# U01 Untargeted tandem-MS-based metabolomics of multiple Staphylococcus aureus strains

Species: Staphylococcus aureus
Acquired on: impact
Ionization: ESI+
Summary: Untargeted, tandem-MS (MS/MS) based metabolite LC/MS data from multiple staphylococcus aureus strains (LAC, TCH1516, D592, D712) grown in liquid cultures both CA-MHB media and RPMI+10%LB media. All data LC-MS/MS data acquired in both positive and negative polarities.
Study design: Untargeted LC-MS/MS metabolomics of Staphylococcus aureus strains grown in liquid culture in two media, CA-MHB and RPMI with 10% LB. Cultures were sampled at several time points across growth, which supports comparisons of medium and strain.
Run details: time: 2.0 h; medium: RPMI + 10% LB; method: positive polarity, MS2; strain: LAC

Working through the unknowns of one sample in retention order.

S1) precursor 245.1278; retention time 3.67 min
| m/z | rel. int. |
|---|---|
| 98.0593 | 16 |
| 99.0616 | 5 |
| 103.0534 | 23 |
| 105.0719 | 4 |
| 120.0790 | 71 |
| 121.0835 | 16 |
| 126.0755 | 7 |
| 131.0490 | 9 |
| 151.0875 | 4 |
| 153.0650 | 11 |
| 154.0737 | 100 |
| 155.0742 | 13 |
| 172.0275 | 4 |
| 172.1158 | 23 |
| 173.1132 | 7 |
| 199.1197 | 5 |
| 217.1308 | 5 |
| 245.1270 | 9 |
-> [M+H]+ of C14H16N2O2; probably cyclo(L-Phe-D-Pro), O=C1NC(Cc2ccccc2)C(=O)N2CCCC12 or a near isomer. Estimated probability 0.82.
Annotated peaks: 98.0593 C5H8NO+; 103.0534 C8H7+; 120.0790 C8H10N+; 131.0490 C9H7O+; 153.0650 C7H9N2O2+ (loss of C7H8); 217.1308 C13H17N2O+ (loss of CO); 245.1270 C14H17N2O2+ precursor
Ranked candidates for C14H16N2O2 [M+H]+: cyclo(L-Phe-D-Pro), O=C1NC(Cc2ccccc2)C(=O)N2CCCC12 0.82; something else 0.18

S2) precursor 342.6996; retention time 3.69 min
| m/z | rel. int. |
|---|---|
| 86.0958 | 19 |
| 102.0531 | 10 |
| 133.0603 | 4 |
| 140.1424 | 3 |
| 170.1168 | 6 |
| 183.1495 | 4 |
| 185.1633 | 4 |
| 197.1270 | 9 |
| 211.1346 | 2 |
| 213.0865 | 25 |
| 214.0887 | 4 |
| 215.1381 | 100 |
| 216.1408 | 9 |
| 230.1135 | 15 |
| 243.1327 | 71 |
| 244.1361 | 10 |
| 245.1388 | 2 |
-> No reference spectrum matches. Formula: undetermined. Low-mass fragments fit 102.0531 C4H8NO2+, 86.0958 C5H12N+. Commonly read as 86.0958 (leucine or isoleucine immonium), though other structures fit.

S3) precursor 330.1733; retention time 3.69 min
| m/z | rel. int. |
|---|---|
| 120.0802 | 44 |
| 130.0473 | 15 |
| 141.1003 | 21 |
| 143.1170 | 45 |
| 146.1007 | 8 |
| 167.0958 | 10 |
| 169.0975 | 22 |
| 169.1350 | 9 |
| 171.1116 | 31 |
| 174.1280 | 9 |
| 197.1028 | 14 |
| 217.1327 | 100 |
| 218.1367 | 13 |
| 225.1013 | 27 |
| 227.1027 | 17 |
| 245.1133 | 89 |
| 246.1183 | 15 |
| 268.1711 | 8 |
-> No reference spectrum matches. Formula: undetermined. Low-mass fragments fit 120.0802 C8H10N+. Commonly read as 120.0802 (phenylalanine immonium), though other structures fit.

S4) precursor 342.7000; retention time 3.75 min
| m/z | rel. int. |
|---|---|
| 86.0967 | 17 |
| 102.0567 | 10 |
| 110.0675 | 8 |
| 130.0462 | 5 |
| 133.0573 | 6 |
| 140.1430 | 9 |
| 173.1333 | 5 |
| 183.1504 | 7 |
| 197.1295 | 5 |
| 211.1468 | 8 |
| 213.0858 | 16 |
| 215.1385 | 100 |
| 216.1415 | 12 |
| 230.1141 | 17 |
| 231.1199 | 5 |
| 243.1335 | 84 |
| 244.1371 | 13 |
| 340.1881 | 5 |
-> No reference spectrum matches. Formula: undetermined. Low-mass fragments fit 140.1430 C9H18N+, 86.0967 C5H12N+. Commonly read as 86.0967 (leucine or isoleucine immonium), though other structures fit.

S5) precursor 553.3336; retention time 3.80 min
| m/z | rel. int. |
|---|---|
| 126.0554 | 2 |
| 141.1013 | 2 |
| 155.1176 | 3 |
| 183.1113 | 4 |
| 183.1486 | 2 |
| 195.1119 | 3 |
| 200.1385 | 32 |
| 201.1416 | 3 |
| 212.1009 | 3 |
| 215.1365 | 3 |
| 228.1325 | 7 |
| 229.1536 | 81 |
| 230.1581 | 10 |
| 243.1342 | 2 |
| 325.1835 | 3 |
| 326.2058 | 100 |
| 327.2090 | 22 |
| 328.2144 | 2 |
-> Tentatively CCC(C)C(NC(=O)C(N)CC(N)=O)C(=O)N1CCCC1C(=O)N1CCCC1C(=O)NC(CC(C)C)C(=O)O or a related isomer (C26H44N6O7, [M+H]+). Class: Polypeptides. Estimated probability 0.52.
Annotated peaks: 200.1385 C9H18N3O2+; 228.1325 C10H18N3O3+; 229.1536 C11H21N2O3+; 326.2058 C16H28N3O4+
Ranked candidates for C26H44N6O7 [M+H]+: CCC(C)C(NC(=O)C(N)CC(N)=O)C(=O)N1CCCC1C(=O)N1CCCC1C(=O)NC(CC(C)C)C(=O)O 0.30; CCC(C)C(NC(=O)C1CCCN1C(=O)C1CCCN1C(=O)C(NC(=O)C(N)CC(N)=O)C(C)CC)C(=O)O (in silico) 0.10; something else 0.60

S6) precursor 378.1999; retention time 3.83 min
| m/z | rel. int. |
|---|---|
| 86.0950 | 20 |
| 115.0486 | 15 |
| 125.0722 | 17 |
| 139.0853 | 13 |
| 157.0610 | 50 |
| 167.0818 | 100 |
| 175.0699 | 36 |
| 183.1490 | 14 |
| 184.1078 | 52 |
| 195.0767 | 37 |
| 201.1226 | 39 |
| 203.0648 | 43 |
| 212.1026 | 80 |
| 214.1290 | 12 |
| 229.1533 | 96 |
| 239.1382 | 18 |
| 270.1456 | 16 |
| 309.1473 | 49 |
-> Reads as magnesium adduct ion (MgC18H30N2O5+). Estimated probability 0.60.

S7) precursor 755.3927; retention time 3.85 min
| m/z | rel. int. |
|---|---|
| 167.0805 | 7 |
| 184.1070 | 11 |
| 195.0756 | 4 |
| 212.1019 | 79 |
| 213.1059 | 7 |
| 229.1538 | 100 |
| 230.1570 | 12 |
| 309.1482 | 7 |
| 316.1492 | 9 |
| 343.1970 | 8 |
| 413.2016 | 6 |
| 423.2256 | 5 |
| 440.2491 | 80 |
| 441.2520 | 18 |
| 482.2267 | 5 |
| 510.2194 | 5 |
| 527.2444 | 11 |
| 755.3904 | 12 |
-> Ion C33H55N8O12+, likely [M+H]+ of C33H54N8O12; structure open. Estimated probability 0.86.
Annotated peaks: 167.0805 C8H11N2O2+; 184.1070 C8H14N3O2+; 195.0756 C9H11N2O3+; 212.1019 C9H14N3O3+; 229.1538 C11H21N2O3+; 510.2194 C22H32N5O9+; 755.3904 C33H55N8O12+ precursor

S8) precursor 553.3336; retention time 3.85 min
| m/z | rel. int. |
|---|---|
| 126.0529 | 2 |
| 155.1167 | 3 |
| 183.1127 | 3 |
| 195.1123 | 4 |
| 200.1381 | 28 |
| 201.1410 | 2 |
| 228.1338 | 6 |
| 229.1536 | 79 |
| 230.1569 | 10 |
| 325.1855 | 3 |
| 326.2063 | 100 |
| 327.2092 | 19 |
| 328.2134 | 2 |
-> Tentatively CCC(C)C(NC(=O)C(N)CC(N)=O)C(=O)N1CCCC1C(=O)N1CCCC1C(=O)NC(CC(C)C)C(=O)O or a related isomer (C26H44N6O7, [M+H]+). Class: Polypeptides. Estimated probability 0.52.
Annotated peaks: 195.1123 C10H15N2O2+; 200.1381 C9H18N3O2+; 228.1338 C10H18N3O3+; 229.1536 C11H21N2O3+
Ranked candidates for C26H44N6O7 [M+H]+: CCC(C)C(NC(=O)C(N)CC(N)=O)C(=O)N1CCCC1C(=O)N1CCCC1C(=O)NC(CC(C)C)C(=O)O 0.30; CCC(C)C(NC(=O)C1CCCN1C(=O)C1CCCN1C(=O)C(NC(=O)C(N)CC(N)=O)C(C)CC)C(=O)O (in silico) 0.10; something else 0.60

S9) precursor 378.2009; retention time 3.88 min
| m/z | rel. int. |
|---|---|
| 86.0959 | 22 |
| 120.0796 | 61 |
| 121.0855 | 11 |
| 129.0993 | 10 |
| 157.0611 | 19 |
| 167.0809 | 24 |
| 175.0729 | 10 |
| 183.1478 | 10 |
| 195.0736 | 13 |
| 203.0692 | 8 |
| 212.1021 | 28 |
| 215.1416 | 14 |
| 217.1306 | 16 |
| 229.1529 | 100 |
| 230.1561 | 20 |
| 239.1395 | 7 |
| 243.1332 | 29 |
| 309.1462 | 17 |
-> Ion formula probably C19H28N3O5+. A better scan would help confirm this. Estimated probability 0.80.
Annotated peaks: 86.0959 C5H12N+; 120.0796 C8H10N+; 157.0611 C6H9N2O3+; 167.0809 C8H11N2O2+; 183.1478 C10H19N2O+; 195.0736 C9H11N2O3+; 203.0692 C12H11O3+; 212.1021 C9H14N3O3+; 215.1416 C15H19O+; 217.1306 C13H17N2O+; 229.1529 C11H21N2O3+; 243.1332 C11H19N2O4+

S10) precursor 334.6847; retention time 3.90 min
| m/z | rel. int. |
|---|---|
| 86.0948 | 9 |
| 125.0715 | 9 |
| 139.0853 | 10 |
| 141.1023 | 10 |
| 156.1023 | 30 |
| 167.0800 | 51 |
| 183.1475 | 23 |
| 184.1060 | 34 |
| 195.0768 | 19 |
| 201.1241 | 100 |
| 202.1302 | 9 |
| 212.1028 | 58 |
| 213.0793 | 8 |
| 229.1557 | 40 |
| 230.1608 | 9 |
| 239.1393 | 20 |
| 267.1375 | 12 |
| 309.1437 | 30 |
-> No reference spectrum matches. Formula: undetermined. Low-mass fragments fit 86.0948 C5H12N+.

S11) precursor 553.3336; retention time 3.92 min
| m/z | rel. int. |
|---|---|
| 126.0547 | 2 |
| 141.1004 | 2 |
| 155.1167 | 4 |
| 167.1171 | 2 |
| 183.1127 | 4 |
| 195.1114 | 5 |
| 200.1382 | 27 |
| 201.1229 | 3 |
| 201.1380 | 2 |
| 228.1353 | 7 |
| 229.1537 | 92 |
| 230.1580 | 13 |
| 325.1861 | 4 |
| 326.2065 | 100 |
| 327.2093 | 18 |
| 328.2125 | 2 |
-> Tentatively CCC(C)C(NC(=O)C(N)CC(N)=O)C(=O)N1CCCC1C(=O)N1CCCC1C(=O)NC(CC(C)C)C(=O)O or a related isomer (C26H44N6O7, [M+H]+). Class: Polypeptides. Estimated probability 0.52.
Annotated peaks: 155.1167 C8H15N2O+; 183.1127 C9H15N2O2+; 195.1114 C10H15N2O2+; 200.1382 C9H18N3O2+; 229.1537 C11H21N2O3+
Ranked candidates for C26H44N6O7 [M+H]+: CCC(C)C(NC(=O)C(N)CC(N)=O)C(=O)N1CCCC1C(=O)N1CCCC1C(=O)NC(CC(C)C)C(=O)O 0.30; CCC(C)C(NC(=O)C1CCCN1C(=O)C1CCCN1C(=O)C(NC(=O)C(N)CC(N)=O)C(C)CC)C(=O)O (in silico) 0.10; something else 0.60

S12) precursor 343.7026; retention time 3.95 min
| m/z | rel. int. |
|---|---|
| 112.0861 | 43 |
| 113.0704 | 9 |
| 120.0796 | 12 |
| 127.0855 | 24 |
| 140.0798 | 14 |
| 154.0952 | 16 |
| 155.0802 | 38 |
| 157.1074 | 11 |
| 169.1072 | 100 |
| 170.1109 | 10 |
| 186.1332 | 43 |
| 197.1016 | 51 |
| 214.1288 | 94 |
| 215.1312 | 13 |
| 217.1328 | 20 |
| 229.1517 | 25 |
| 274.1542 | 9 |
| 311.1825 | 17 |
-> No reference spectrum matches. Formula: undetermined. Low-mass fragments fit 113.0704 C5H9N2O+.

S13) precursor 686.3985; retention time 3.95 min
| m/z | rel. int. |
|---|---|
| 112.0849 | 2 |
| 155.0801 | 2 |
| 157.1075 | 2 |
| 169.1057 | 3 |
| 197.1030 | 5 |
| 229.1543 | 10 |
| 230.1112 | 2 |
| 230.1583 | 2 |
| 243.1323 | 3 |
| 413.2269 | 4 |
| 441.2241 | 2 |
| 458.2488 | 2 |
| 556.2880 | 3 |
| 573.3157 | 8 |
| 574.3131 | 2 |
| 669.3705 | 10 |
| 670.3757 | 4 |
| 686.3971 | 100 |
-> Tentatively CCC(C)C(NC(=O)C1CCCN1C(=O)C(Cc1ccccc1)NC(=O)C1CCCN1C(=O)CNC(=O)C(N)CCCNC(=N)N)C(=O)O or a related isomer (C33H51N9O7, [M+H]+). Class: Polypeptides. Estimated probability 0.64.
Annotated peaks: 112.0849 C5H10N3+; 155.0801 C7H11N2O2+; 157.1075 C6H13N4O+; 197.1030 C8H13N4O2+; 229.1543 C11H21N2O3+; 573.3157 C32H41N6O4+; 574.3131 C31H40N7O4+; 669.3705 C33H49N8O7+ (loss of NH3); 686.3971 C33H52N9O7+ precursor
Ranked candidates for C33H51N9O7 [M+H]+: CCC(C)C(NC(=O)C1CCCN1C(=O)C(Cc1ccccc1)NC(=O)C1CCCN1C(=O)CNC(=O)C(N)CCCNC(=N)N)C(=O)O 0.64; CC(C)CC(NC(=O)C1CCCN1C(=O)C(Cc1ccccc1)NC(=O)C1CCCN1C(=O)CNC(=O)C(N)CCCNC(=N)N)C(=O)O (in silico) 0.03; something else 0.33

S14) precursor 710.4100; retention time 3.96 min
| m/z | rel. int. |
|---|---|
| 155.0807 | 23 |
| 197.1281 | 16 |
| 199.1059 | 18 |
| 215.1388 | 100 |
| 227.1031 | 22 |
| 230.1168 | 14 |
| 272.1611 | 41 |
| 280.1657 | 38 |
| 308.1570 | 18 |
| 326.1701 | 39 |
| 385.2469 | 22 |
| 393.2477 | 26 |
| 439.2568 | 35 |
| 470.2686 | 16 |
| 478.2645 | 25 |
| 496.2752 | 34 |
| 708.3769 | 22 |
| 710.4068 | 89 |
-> Tentatively CC(C)CC(NC(=O)C(NC(=O)C1CCCN1C(=O)C(N)CCC(=O)O)C(C)C)C(=O)NCC(=O)N1CCCC1C(=O)NC(C(=O)O)C(C)C or a related isomer (C33H55N7O10, [M+H]+). Estimated probability 0.63.
Annotated peaks: 155.0807 C7H11N2O2+; 197.1281 C10H17N2O2+; 199.1059 C9H15N2O3+; 215.1388 C10H19N2O3+; 230.1168 C14H16NO2+; 496.2752 C23H38N5O7+; 710.4068 C33H56N7O10+ precursor
Ranked candidates for C33H55N7O10 [M+H]+: CC(C)CC(NC(=O)C(NC(=O)C1CCCN1C(=O)C(N)CCC(=O)O)C(C)C)C(=O)NCC(=O)N1CCCC1C(=O)NC(C(=O)O)C(C)C 0.63; something else 0.37

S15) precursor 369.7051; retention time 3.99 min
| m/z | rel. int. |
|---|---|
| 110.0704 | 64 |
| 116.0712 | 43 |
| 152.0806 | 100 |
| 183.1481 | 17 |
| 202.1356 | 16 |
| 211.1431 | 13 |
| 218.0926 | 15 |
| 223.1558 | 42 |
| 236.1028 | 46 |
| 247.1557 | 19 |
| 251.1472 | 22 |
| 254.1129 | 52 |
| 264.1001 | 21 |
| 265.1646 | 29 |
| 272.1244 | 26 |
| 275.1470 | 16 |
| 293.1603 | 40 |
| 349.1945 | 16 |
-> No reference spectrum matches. Formula: undetermined. Low-mass fragments fit 116.0712 C5H10NO2+.
